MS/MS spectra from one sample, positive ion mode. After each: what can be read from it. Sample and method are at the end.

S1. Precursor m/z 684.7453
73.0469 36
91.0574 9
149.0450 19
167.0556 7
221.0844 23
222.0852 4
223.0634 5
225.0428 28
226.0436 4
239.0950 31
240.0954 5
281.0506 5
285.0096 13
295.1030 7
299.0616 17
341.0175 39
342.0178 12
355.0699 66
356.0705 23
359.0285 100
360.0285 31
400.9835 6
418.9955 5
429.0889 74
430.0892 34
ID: Likely siloxane background ion.

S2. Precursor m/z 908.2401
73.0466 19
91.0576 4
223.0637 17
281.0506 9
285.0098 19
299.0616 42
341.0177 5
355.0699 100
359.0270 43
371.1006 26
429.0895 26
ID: Likely siloxane background ion.

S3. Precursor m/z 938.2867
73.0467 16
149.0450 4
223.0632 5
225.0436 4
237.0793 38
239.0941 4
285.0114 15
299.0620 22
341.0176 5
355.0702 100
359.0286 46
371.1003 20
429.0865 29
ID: Likely siloxane background ion.

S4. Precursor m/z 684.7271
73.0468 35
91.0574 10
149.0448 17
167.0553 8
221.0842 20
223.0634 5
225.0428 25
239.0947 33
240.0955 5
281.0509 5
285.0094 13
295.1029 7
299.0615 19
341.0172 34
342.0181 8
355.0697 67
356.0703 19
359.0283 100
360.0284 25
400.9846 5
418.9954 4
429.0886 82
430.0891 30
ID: Likely siloxane background ion.

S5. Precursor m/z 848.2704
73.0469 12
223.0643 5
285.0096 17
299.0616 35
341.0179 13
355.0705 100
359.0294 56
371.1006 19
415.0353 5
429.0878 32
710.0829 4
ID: Likely siloxane background ion.

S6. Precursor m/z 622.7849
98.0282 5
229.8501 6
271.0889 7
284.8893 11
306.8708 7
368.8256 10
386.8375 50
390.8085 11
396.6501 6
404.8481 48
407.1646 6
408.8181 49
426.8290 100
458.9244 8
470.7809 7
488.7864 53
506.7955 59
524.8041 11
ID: Likely inorganic or metal-containing ion.

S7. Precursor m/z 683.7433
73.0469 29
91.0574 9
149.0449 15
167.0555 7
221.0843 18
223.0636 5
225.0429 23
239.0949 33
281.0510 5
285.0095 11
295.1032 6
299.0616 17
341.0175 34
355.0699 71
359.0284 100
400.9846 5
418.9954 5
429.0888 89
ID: Likely siloxane background ion.

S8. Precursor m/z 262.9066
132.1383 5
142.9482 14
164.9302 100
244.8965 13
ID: Likely inorganic or metal-containing ion.

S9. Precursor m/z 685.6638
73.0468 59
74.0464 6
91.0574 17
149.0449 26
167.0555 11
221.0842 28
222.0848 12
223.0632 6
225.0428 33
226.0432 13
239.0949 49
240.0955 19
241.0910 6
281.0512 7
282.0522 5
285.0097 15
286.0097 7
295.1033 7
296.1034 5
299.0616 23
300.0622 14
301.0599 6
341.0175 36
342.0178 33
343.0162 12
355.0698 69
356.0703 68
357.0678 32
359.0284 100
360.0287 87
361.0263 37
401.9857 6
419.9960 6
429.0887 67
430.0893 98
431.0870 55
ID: Likely siloxane background ion.

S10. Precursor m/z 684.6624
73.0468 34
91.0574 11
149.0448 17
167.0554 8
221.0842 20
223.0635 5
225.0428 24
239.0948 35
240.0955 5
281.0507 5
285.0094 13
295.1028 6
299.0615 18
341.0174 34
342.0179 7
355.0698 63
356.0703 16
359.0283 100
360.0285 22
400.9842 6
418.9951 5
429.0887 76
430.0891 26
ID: Likely siloxane background ion.

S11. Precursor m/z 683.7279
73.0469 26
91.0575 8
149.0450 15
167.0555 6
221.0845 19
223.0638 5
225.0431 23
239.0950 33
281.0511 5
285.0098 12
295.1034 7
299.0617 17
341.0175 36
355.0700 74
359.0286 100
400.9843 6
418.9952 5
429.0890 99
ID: Likely siloxane background ion.

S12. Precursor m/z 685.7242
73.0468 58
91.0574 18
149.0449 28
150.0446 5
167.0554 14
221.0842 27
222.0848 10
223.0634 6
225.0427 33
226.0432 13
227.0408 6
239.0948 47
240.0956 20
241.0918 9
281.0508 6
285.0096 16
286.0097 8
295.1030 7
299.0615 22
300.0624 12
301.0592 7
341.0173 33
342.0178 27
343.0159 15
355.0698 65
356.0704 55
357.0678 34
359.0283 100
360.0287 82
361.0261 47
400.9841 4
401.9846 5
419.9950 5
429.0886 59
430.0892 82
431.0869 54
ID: Likely siloxane background ion.

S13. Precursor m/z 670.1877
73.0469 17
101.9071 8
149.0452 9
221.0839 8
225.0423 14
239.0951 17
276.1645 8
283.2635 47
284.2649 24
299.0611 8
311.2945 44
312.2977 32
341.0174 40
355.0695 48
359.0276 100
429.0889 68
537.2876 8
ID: Likely siloxane background ion.

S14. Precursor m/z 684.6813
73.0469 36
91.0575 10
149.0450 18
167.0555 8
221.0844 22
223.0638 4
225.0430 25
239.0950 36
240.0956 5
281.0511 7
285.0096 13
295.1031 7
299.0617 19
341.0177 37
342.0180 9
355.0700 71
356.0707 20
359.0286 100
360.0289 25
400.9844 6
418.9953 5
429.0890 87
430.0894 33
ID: Likely siloxane background ion.

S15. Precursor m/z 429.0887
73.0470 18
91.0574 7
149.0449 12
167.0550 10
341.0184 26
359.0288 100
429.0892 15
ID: Likely siloxane background ion.

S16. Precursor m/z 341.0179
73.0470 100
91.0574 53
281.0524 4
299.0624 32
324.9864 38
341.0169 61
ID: Likely siloxane background ion.

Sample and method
Source: Homo sapiens
Instrument: Thermo Q Exactive Orbitrap
Extract: butanol-methanol (1:1)
Method: positive polarity, reversed-phase C18
Material: LNCaP AI cells
Sample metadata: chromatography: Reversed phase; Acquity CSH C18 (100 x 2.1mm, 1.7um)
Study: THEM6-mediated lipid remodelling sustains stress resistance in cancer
